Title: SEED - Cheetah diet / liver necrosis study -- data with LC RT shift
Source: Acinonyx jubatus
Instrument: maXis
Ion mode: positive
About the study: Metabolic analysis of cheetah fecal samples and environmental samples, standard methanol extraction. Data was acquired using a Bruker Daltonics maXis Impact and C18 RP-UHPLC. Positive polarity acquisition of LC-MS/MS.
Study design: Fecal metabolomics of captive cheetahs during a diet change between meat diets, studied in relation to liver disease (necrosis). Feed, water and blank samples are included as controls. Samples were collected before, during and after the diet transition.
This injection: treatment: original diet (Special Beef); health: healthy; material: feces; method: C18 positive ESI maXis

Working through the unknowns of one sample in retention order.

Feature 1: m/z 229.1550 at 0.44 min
68.0505   1, 70.0658   20 (C4H8N+), 72.0817   1, 96.0812   8 (C6H10N+), 98.0603   2,
114.0551   11 (C5H8NO2+), 114.0914   5 (C6H12NO+), 116.0705   2, 124.0763   6 (C7H10NO+), 126.0925   1,
142.0865   100 (C7H12NO2+ (loss of C4H9NO)), 143.0893   6, 170.0812   3, 229.1550   88 (C11H21N2O3+ precursor)
Annotation: [M]+ of C11H21N2O3; best candidate, uncertain: Tmap, CC(C(=O)N1CCCC1C(=O)[O-])[N+](C)(C)C.
Possible structures (probability): Tmap, CC(C(=O)N1CCCC1C(=O)[O-])[N+](C)(C)C as [M]+ 69%; C[N+](C)(C)CCC(=O)N1CCCC1C(=O)O as [M]+ (in silico) 3%; other 28%

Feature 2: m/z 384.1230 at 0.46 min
107.0491   21 (C7H7O+), 114.0378   19 (C5H8NS+), 115.0207   4, 122.0602   8 (C7H8NO+), 126.0370   6 (C6H8NS+),
128.0522   4 (C6H10NS+), 133.0296   4, 134.0596   5 (C8H8NO+), 136.0756   5 (C8H10NO+), 143.0636   6 (C6H11N2S+),
148.0749   6, 160.0428   65 (C6H10NO2S+), 161.0450   5, 162.0514   4, 163.0860   9 (C9H11N2O+),
174.0570   10, 180.0647   4, 183.0592   11 (C8H11N2OS+), 189.0693   100, 190.0718   10,
191.0805   15, 217.0611   12 (C11H9N2O3+), 229.0636   5 (C9H13N2O3S+), 243.1123   11 (C14H15N2O2+), 277.1000   5 (C14H17N2O2S+),
305.0956   7 (C15H17N2O3S+ (loss of CH5NO3)), 323.1062   16 (C15H19N2O4S+ (loss of CH3NO2)), 349.0840   4
Annotation: Tentatively amoxicilloic acid, CC1(C)SC(C(NC(=O)C(N)c2ccc(O)cc2)C(=O)O)NC1C(=O)O or a related isomer (C16H21N3O6S, [M+H]+).
Possible structures for C16H21N3O6S [M+H]+ (probability): amoxicilloic acid, CC1(C)SC(C(NC(=O)C(N)c2ccc(O)cc2)C(=O)O)NC1C(=O)O 59%; other 41%

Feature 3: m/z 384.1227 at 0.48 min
107.0494   22 (C7H7O+), 113.0347   4, 114.0374   16 (C5H8NS+), 122.0602   7 (C7H8NO+), 126.0375   5 (C6H8NS+),
128.0528   6 (C6H10NS+), 133.0296   4, 134.0603   5 (C8H8NO+), 136.0757   5 (C8H10NO+), 141.0302   4,
143.0639   6 (C6H11N2S+), 148.0756   5 (C9H10NO+), 160.0429   62 (C6H10NO2S+), 161.0455   5, 162.0527   4,
163.0867   10 (C9H11N2O+), 174.0571   9, 183.0588   9 (C8H11N2OS+), 189.0695   100, 190.0723   9,
191.0809   14 (C10H11N2O2+), 201.0682   3, 217.0609   10 (C11H9N2O3+), 229.0637   4, 243.1130   10 (C14H15N2O2+),
277.1004   7 (C14H17N2O2S+), 305.0950   7 (C15H17N2O3S+ (loss of CH5NO3)), 323.1060   16 (C15H19N2O4S+ (loss of CH3NO2))
Annotation: Tentatively amoxicilloic acid, CC1(C)SC(C(NC(=O)C(N)c2ccc(O)cc2)C(=O)O)NC1C(=O)O or a related isomer (C16H21N3O6S, [M+H]+).
Possible structures for C16H21N3O6S [M+H]+ (probability): amoxicilloic acid, CC1(C)SC(C(NC(=O)C(N)c2ccc(O)cc2)C(=O)O)NC1C(=O)O 59%; other 41%

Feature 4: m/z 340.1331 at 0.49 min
87.0266   4, 107.0492   29 (C7H7O+), 108.0497   2, 114.0372   8 (C5H8NS+), 122.0598   6 (C7H8NO+),
126.0368   4, 128.0533   8 (C6H10NS+), 133.0304   3, 134.0589   2, 136.0753   8 (C8H10NO+),
143.0641   8 (C6H11N2S+), 160.0426   27 (C6H10NO2S+), 161.0456   4, 163.0864   15 (C9H11N2O+), 164.0719   4,
172.0431   2, 173.0910   4, 174.0574   5, 189.0696   100 (C7H13N2O2S+), 190.0723   6,
191.0764   6, 201.0680   4, 252.0695   3, 259.0891   2, 277.0996   3,
295.1121   2, 305.0978   6, 323.1063   11 (C15H19N2O4S+ (loss of NH3))
Annotation: [M+H]+ of C15H21N3O4S; best candidate, uncertain: CC1(C)SC(CNC(=O)C(N)c2ccc(O)cc2)NC1C(=O)O. Likely class: Carboxylic acids and derivatives.
Possible structures for C15H21N3O4S [M+H]+ (probability): CC1(C)SC(CNC(=O)C(N)c2ccc(O)cc2)NC1C(=O)O 62%; other 38%

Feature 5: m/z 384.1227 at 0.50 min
87.0266   4, 107.0493   25 (C7H7O+), 113.0343   4, 114.0376   21 (C5H8NS+), 122.0602   7 (C7H8NO+),
126.0373   5 (C6H8NS+), 128.0531   7 (C6H10NS+), 133.0296   5, 134.0604   5 (C8H8NO+), 136.0759   4 (C8H10NO+),
141.0296   4 (C5H5N2O3+), 143.0639   7 (C6H11N2S+), 148.0760   6 (C9H10NO+), 160.0430   64 (C6H10NO2S+), 161.0459   5,
162.0526   4, 163.0871   10 (C9H11N2O+), 174.0572   9, 183.0589   10 (C8H11N2OS+), 189.0692   100,
190.0724   10, 191.0806   14, 217.0611   11 (C11H9N2O3+), 229.0639   4, 243.1134   10 (C14H15N2O2+),
277.1004   7 (C14H17N2O2S+), 305.0957   7 (C15H17N2O3S+ (loss of CH5NO3)), 323.1060   14 (C15H19N2O4S+ (loss of CH3NO2))
Annotation: Tentatively amoxicilloic acid, CC1(C)SC(C(NC(=O)C(N)c2ccc(O)cc2)C(=O)O)NC1C(=O)O or a related isomer (C16H21N3O6S, [M+H]+).
Possible structures for C16H21N3O6S [M+H]+ (probability): amoxicilloic acid, CC1(C)SC(C(NC(=O)C(N)c2ccc(O)cc2)C(=O)O)NC1C(=O)O 59%; other 41%

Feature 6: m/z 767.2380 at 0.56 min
160.0432   20 (C6H10NO2S+), 161.0448   1, 163.0867   1, 180.0663   2, 183.0590   3,
189.0696   35, 190.0728   4, 191.0810   5 (C10H11N2O2+), 208.0605   4, 217.0619   2,
229.0649   9, 235.0710   3, 273.0540   4, 277.1009   5, 295.1109   5,
305.0965   4, 321.0904   5, 323.1064   100, 324.1092   19, 325.1051   6,
339.0999   3, 340.1321   4, 349.0865   5, 367.0961   43, 368.0991   9,
369.0957   3, 384.1226   11, 385.1253   2
Annotation: Tentative composition C32H43N6O12S2+. Likely class: Carboxylic acids and derivatives.
Possible structures for C16H21N3O6S [2M+H]+ (probability): amoxicilloic acid, CC1(C)SC(C(NC(=O)C(N)c2ccc(O)cc2)C(=O)O)NC1C(=O)O 30%; CC(C)(S)C(N=CC(NC(=O)C(N)c1ccc(O)cc1)C(=O)O)C(=O)O 6%; other 64%

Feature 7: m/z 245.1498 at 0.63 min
84.9602   6, 85.0117   8, 86.0599   13 (C4H8NO+), 86.0973   100 (C5H12N+), 100.0197   5,
102.0399   12, 116.0708   17 (C5H10NO2+), 120.0429   5, 120.0825   6, 132.0660   51 (C5H10NO3+),
143.1187   34 (C7H15N2O+), 144.1217   6, 156.0481   9
Annotation: Tentatively CC(C)CC(N)C(=O)N1CC(O)CC1C(=O)O or a related isomer (C11H20N2O4, [M+H]+). Likely class: Carboxylic acids and derivatives.
Possible structures for C11H20N2O4 [M+H]+ (probability): CC(C)CC(N)C(=O)N1CC(O)CC1C(=O)O 65%; isoleucyl-hydroxyproline, CCC(C)C(N)C(=O)N1CC(O)CC1C(=O)O 13%; other 22%

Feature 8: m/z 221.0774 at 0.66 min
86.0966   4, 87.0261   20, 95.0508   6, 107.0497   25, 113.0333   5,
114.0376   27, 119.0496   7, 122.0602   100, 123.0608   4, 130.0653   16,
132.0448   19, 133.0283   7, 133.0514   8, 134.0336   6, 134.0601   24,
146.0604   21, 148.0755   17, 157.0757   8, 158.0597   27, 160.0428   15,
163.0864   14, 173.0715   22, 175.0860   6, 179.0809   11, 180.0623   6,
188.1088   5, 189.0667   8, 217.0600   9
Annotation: Fragments with one fitting formula: 133.0514 C6H5N4+, 107.0497 C7H7O+. Formula: undetermined. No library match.

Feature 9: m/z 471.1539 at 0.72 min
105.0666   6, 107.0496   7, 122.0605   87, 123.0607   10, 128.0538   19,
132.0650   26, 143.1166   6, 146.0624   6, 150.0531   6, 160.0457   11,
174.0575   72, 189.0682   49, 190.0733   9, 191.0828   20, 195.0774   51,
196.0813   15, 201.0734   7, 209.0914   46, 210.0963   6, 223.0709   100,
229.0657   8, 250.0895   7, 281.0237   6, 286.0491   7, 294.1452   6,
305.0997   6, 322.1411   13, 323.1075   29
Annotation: Fragments with one fitting formula: 122.0605 C7H8NO+, 107.0496 C7H7O+, 105.0666 C3H9N2O2+. Formula: undetermined. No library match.

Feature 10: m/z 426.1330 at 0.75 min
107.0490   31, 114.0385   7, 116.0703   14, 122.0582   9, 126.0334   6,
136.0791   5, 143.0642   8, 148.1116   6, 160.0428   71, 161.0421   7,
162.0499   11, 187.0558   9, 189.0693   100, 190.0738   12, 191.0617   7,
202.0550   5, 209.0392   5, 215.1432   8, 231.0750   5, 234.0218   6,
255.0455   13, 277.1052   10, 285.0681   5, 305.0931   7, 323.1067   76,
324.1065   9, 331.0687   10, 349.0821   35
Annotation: Fragments with one fitting formula: 116.0703 C5H10NO2+, 107.0490 C7H7O+. Formula: undetermined. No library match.

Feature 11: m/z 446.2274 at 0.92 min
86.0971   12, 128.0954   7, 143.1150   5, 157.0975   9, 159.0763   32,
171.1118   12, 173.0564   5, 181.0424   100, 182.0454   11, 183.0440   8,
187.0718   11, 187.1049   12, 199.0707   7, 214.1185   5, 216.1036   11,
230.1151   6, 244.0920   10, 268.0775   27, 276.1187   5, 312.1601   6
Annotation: Fragments with one fitting formula: 173.0564 C6H9N2O4+, 159.0763 C6H11N2O3+, 157.0975 C7H13N2O2+, 86.0971 C5H12N+. Formula: undetermined. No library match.

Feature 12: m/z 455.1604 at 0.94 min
107.0472   7, 122.0608   100 (C7H8NO+), 123.0646   7, 126.0379   7 (C6H8NS+), 128.0533   33 (C6H10NS+),
129.1021   6 (C6H13N2O+), 130.0729   7, 143.0653   6, 146.0640   7 (C6H12NOS+), 160.0437   22 (C6H10NO2S+),
163.0878   20 (C9H11N2O+), 174.0576   51, 175.0612   9, 176.0657   8, 189.0683   98,
191.0838   17, 193.0978   34 (C10H13N2O2+), 217.0627   7, 220.1084   8 (C11H14N3O2+), 244.1322   8,
275.0682   10, 277.0953   6, 295.1088   7 (C17H15N2O3+), 305.0920   7, 323.1060   67 (C15H19N2O4S+),
324.1065   15, 349.0872   10, 411.1696   7 (C18H27N4O5S+ (loss of CO2))
Annotation: C19H27N4O7S+; most likely C19H26N4O7S as [M+H]+. No structure assigned.
Possible structures for C19H26N4O7S [M+H]+ (probability): CC(N)C(=O)NC(C(=O)NC(C(=O)O)C1NC(C(=O)O)C(C)(C)S1)c1ccc(O)cc1 (in silico) 10%; other 90%

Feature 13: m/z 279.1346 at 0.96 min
70.0633   6, 84.9614   3, 86.0609   10 (C4H8NO+), 91.0542   16 (C7H7+), 103.0536   11 (C8H7+),
107.0496   5 (C7H7O+), 114.0367   3, 116.0704   21 (C5H10NO2+), 117.0755   4, 118.0640   3,
119.0491   19 (C8H7O+), 120.0552   4, 120.0805   100 (C8H10N+), 121.0837   11, 122.0590   5,
122.0981   2, 132.0664   38 (C5H10NO3+), 133.0660   3, 136.0763   67 (C8H10NO+), 137.0779   4,
147.0424   2, 148.0749   4, 149.0282   3, 160.0408   3, 174.0815   3,
182.0170   5, 197.0381   8
Annotation: [M+H]+ of C14H18N2O4; probably tyrosyl-proline, NC(Cc1ccc(O)cc1)C(=O)N1CCCC1C(=O)O or a near isomer. Likely class: Carboxylic acids and derivatives.
Possible structures for C14H18N2O4 [M+H]+ (probability): tyrosyl-proline, NC(Cc1ccc(O)cc1)C(=O)N1CCCC1C(=O)O 33%; NC(Cc1ccccc1)C(=O)N1CC(O)CC1C(=O)O 4%; other 63%

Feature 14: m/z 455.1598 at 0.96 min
89.0689   5, 100.0409   4, 107.0505   7, 122.0601   100 (C7H8NO+), 128.0536   25 (C6H10NS+),
143.0658   8, 147.0764   4, 150.0545   3, 160.0417   6, 163.0859   9 (C9H11N2O+),
174.0581   63 (C7H12NO2S+), 175.0605   7, 189.0698   85, 190.0721   8, 191.0828   23,
193.0974   54 (C10H13N2O2+), 194.1015   7, 217.0615   4, 220.1095   6, 221.0934   4,
229.0645   9, 275.0656   5 (C5H15N4O7S+), 277.0997   11, 295.1098   8, 305.0983   6,
323.1066   62 (C15H19N2O4S+), 324.1083   12, 340.1340   8 (C15H22N3O4S+)
Annotation: C19H27N4O7S+; most likely C19H26N4O7S as [M+H]+. No structure assigned.
Possible structures for C19H26N4O7S [M+H]+ (probability): CC(N)C(=O)NC(C(=O)NC(C(=O)O)C1NC(C(=O)O)C(C)(C)S1)c1ccc(O)cc1 (in silico) 10%; other 90%

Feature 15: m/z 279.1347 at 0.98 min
70.0664   7, 86.0604   8 (C4H8NO+), 91.0547   21 (C7H7+), 93.0680   2, 103.0542   10 (C8H7+),
116.0705   26 (C5H10NO2+), 118.0666   3, 119.0501   26 (C8H7O+), 120.0513   2, 120.0808   79 (C8H10N+),
121.0651   2, 121.0844   7, 122.0586   3, 132.0664   26 (C5H10NO3+), 133.0648   3,
134.0656   2, 136.0758   100 (C8H10NO+), 137.0780   6, 147.0425   3, 148.0761   2,
149.0227   2, 163.0882   2, 174.0786   2, 177.0877   2, 197.0362   5,
262.1329   2
Annotation: [M+H]+ of C14H18N2O4; probably tyrosyl-proline, NC(Cc1ccc(O)cc1)C(=O)N1CCCC1C(=O)O or a near isomer. Likely class: Carboxylic acids and derivatives.
Possible structures for C14H18N2O4 [M+H]+ (probability): tyrosyl-proline, NC(Cc1ccc(O)cc1)C(=O)N1CCCC1C(=O)O 33%; NC(Cc1ccccc1)C(=O)N1CC(O)CC1C(=O)O 4%; other 63%
